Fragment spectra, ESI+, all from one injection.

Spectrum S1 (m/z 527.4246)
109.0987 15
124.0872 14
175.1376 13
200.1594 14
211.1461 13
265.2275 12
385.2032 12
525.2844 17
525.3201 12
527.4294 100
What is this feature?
Ion formula probably C29H60NaO6+. Another ion of the same compound would help confirm this. Elutes at 530 s.

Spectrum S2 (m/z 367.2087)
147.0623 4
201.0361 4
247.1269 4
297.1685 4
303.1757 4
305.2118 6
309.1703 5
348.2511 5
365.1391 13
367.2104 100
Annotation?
Ion formula probably C18H32NaO6+. Another ion of the same compound would help confirm this. Elutes at 309 s.

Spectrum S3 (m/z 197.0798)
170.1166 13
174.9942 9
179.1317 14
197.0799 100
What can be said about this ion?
Ion formula probably C8H14NaO4+. A better scan would help confirm this. Elutes at 200 s.

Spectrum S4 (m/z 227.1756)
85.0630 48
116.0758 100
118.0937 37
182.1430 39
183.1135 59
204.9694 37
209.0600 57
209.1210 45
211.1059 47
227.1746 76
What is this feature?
Ion formula probably C12H23N2O2+. A better scan would help confirm this. Some main peaks are unassigned, so the spectrum may be mixed. Elutes at 91 s.

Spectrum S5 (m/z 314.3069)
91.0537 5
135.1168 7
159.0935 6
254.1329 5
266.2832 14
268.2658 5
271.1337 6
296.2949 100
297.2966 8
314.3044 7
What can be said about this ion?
Ion formula probably C19H40NO2+. A better scan would help confirm this. Elutes at 346 s.
Peaks:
314.3044: precursor
296.2949: C19H38NO+ (H2O lost)
266.2832: C18H36N+ (CH4O2 lost)
135.1168: C10H15+ (C9H25NO2 lost)
91.0537: C7H7+

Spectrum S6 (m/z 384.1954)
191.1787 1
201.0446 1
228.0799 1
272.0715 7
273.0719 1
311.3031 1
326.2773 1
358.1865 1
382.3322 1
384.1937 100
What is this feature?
Ion formula probably C24H27NNaO2+. Another ion of the same compound would help confirm this. Elutes at 440 s.

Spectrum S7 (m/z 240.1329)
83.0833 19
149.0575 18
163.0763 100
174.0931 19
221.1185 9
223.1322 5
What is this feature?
Formula candidates: C11H18N3O3+, score 0.16. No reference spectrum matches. Elutes at 243 s.

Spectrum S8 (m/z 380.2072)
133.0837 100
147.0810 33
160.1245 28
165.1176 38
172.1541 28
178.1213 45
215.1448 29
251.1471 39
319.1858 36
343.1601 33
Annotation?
Ion formula probably C20H30NO6+. A better scan would help confirm this. Some main peaks are unassigned, so the spectrum may be mixed. Elutes at 190 s.

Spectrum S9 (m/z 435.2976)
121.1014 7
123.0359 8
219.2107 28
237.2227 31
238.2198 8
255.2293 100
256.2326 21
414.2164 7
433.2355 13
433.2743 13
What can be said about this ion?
Ion formula probably C22H43O8+. A better scan would help confirm this. Some main peaks are unassigned, so the spectrum may be mixed. Elutes at 267 s.

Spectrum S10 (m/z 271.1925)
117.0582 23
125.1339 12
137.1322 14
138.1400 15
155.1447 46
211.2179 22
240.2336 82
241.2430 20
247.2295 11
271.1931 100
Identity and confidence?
Precursor loses C6H10O4 to 125.1339. Fragments with one fitting formula: 137.1322 C10H17+. Formula: undetermined. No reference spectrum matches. Elutes at 280 s.

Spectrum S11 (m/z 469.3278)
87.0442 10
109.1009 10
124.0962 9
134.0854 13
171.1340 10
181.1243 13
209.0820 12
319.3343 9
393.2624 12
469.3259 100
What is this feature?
Ion formula C28H46NaO4+; adduct and structure open. Another ion of the same compound would help confirm this. Elutes at 547 s.

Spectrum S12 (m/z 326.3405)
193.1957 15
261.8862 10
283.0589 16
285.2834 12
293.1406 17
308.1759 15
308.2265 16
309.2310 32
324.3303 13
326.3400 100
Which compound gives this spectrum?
Ion formula probably C21H44NO+. A better scan would help confirm this. Elutes at 503 s.

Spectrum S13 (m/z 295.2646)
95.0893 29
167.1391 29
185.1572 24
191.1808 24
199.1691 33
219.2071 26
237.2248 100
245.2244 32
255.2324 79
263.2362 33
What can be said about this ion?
Ion formula probably C19H35O2+. A better scan would help confirm this. Some main peaks are unassigned, so the spectrum may be mixed. Elutes at 429 s.

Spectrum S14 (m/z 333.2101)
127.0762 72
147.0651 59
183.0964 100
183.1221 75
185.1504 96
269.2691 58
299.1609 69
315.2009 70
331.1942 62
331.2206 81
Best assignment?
Precursor loses H2O to 315.2009. Fragments with one fitting formula: 127.0762 C7H11O2+. Formula: undetermined. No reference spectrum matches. Elutes at 321 s.

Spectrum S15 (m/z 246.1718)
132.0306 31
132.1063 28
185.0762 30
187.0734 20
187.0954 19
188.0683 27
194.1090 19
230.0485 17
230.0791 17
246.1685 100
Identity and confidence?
Ion formula probably C12H24NO4+. A better scan would help confirm this. Elutes at 114 s.

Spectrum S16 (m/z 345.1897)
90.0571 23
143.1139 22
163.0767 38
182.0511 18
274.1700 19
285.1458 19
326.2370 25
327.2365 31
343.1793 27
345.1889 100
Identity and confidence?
Formula: undetermined. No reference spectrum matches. Elutes at 202 s.

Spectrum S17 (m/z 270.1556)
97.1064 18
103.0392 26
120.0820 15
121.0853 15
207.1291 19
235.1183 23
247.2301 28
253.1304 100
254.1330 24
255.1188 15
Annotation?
Ion formula probably C11H20N5O3+. Elutes at 110 s.

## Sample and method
Organism: Homo sapiens
Instrument: maXis
Preparation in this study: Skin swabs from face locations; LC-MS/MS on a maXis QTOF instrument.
Material: facial skin swab
Treatment: Colgate facial cleanser
Time: day 14, 4 hours after use
Data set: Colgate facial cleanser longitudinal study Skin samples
